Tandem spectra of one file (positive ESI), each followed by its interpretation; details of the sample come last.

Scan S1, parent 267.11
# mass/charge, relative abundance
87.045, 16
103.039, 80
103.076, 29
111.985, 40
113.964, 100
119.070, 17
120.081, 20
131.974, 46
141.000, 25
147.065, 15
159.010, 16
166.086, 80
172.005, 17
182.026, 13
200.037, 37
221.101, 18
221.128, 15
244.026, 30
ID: Small ions: 120.081 C8H10N+, 119.070 C5H11O3+, 103.076 C5H11O2+, 103.039 C4H7O3+, 87.045 C4H7O2+. Retention time: 2.0 min.

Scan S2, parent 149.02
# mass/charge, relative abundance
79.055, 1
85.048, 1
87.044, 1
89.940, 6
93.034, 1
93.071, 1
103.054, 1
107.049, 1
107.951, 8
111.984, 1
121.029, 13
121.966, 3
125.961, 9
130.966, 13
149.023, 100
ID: Reads as inorganic or metal-containing ion. Estimated probability 0.80. Retention time: 2.0 min.

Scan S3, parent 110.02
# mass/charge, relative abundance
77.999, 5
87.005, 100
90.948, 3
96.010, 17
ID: Likely magnesium adduct ion: MgC2H4N3O+. Estimated probability 0.92. Retention time: 2.0 min.

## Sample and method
Sample origin: Homo sapiens
Acquired on: Q Exactive
Material: feces
Method: Q Exactive
Data set: AMG SeedGrant
